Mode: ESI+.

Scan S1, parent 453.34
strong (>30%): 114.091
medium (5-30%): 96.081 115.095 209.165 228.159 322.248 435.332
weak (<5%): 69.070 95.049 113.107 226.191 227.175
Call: Low-mass fragments fit 114.091 C6H12NO+, 96.081 C6H10N+. RT 2.7 min.

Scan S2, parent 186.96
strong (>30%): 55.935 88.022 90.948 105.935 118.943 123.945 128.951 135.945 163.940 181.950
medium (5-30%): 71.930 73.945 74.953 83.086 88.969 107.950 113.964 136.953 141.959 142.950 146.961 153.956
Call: Likely inorganic or metal-containing ion. Confidence 0.80. RT 2.8 min.

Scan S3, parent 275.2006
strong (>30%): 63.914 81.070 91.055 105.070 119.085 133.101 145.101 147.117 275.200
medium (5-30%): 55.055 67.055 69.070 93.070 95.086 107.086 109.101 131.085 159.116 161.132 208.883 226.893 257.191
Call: Low-mass fragments fit 161.132 C12H17+, 147.117 C11H15+, 145.101 C11H13+, 133.101 C10H13+, 131.085 C10H11+, 119.085 C9H11+, 109.101 C8H13+, 107.086 C8H11+, 105.070 C8H9+, 95.086 C7H11+, 93.070 C7H9+, 91.055 C7H7+, 81.070 C6H9+, 69.070 C5H9+, 67.055 C5H7+. Commonly read as 91.055 (benzyl or tropylium), though other structures fit. RT 2.8 min.

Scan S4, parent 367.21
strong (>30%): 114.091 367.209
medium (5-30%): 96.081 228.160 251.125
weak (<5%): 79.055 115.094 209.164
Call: Low-mass fragments fit 114.091 C6H12NO+, 96.081 C6H10N+. RT 2.8 min.

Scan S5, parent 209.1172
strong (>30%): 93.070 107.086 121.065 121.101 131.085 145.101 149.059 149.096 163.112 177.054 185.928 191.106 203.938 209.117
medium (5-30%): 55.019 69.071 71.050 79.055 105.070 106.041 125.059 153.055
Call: Low-mass fragments fit 163.112 C11H15O+, 153.055 C8H9O3+, 149.096 C10H13O+, 145.101 C11H13+, 131.085 C10H11+, 121.101 C9H13+, 121.065 C8H9O+, 107.086 C8H11+, 105.070 C8H9+, 93.070 C7H9+, 79.055 C6H7+, 71.050 C4H7O+, 69.071 C5H9+. RT 2.8 min.

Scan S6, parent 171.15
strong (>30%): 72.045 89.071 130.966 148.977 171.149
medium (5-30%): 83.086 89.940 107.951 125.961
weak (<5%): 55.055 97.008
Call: Low-mass fragments fit 89.071 C3H9N2O+, 83.086 C6H11+, 72.045 C3H6NO+. RT 2.8 min.

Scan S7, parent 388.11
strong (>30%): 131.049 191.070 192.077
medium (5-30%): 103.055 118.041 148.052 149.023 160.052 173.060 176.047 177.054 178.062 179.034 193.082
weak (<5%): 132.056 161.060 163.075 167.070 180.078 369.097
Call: Low-mass fragments fit 103.055 C8H7+. RT 2.8 min.

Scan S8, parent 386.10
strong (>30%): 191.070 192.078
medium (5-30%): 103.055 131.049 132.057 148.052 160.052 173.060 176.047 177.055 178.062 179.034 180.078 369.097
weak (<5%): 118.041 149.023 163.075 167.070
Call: Likely calcium adduct ion: CaC14H22N2O8+. Confidence 0.58. RT 2.9 min.

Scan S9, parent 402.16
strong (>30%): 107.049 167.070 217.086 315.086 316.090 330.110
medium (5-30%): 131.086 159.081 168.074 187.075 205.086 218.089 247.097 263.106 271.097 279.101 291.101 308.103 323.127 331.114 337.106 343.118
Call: Likely calcium adduct ion: CaC14H34O8S+. Confidence 0.70. RT 2.9 min.

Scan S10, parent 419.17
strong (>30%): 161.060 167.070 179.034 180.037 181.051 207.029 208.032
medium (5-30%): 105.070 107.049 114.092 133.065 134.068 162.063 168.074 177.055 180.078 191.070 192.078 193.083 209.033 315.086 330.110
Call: Low-mass fragments fit 114.092 C6H12NO+, 107.049 C7H7O+, 105.070 C8H9+. RT 3.0 min.

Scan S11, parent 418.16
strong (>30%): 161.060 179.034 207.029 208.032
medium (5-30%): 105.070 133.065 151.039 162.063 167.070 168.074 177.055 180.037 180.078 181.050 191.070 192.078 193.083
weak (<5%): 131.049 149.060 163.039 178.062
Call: Low-mass fragments fit 151.039 C8H7O3+, 105.070 C8H9+. RT 3.0 min.

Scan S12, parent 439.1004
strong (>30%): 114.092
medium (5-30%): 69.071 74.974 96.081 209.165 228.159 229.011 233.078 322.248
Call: Low-mass fragments fit 114.092 C6H12NO+, 96.081 C6H10N+, 69.071 C5H9+. RT 3.0 min.

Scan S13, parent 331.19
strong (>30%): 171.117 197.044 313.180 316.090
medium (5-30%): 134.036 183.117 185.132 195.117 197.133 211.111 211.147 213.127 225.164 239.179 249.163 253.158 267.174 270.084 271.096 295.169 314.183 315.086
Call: Low-mass fragments fit 171.117 C13H15+. RT 3.0 min.

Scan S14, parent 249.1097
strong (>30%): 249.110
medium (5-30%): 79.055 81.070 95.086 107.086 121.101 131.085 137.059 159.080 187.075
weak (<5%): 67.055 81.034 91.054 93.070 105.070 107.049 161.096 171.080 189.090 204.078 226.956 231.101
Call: Low-mass fragments fit 121.101 C9H13+, 107.086 C8H11+, 107.049 C7H7O+, 105.070 C8H9+, 95.086 C7H11+, 93.070 C7H9+, 91.054 C7H7+, 81.070 C6H9+, 81.034 C5H5O+, 79.055 C6H7+, 67.055 C5H7+. Commonly read as 91.054 (benzyl or tropylium), though other structures fit. RT 3.0 min.

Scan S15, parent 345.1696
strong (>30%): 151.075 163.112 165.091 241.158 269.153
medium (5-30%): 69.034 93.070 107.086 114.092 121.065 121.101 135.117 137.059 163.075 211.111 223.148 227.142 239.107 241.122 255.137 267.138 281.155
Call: Low-mass fragments fit 163.112 C11H15O+, 135.117 C10H15+, 121.101 C9H13+, 121.065 C8H9O+, 114.092 C6H12NO+, 107.086 C8H11+, 93.070 C7H9+, 69.034 C4H5O+. RT 3.1 min.

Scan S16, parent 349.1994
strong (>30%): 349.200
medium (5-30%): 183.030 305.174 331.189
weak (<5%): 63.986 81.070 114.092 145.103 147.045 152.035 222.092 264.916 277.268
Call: Low-mass fragments fit 81.070 C6H9+. RT 3.2 min.

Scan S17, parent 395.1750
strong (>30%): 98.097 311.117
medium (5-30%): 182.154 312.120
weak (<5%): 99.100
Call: Low-mass fragments fit 98.097 C6H12N+. RT 3.2 min.

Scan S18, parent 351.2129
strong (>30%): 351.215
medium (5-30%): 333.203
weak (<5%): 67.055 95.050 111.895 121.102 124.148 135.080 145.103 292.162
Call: Low-mass fragments fit 135.080 C9H11O+, 121.102 C9H13+, 95.050 C6H7O+, 67.055 C5H7+. RT 3.3 min.

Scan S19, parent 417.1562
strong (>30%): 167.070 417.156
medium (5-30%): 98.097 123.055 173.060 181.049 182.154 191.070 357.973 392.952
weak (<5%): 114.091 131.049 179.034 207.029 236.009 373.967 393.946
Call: Low-mass fragments fit 123.055 C6H7N2O+, 98.097 C6H12N+. RT 3.3 min.

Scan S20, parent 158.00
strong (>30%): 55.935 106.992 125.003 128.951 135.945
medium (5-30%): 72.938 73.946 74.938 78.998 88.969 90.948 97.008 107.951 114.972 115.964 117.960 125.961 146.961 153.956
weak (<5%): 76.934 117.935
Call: Likely inorganic or metal-containing ion. Confidence 0.80. RT 3.3 min.

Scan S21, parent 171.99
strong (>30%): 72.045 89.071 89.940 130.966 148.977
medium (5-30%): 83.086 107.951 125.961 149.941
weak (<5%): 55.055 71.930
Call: Likely inorganic or metal-containing ion. Confidence 0.80. RT 3.3 min.

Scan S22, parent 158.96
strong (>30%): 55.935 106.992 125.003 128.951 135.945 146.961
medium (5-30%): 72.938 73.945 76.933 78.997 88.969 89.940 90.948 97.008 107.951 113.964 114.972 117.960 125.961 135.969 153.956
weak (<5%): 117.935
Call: Likely inorganic or metal-containing ion. Confidence 0.80. RT 3.3 min.

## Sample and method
Organism: Euphorbiaceae
Mass spectrometer: Q-Exactive Plus
Preparation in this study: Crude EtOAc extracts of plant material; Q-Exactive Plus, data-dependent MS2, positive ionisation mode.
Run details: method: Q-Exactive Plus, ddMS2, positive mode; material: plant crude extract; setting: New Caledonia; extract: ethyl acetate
Dataset: New Caledonian Euphorbiaceae part1
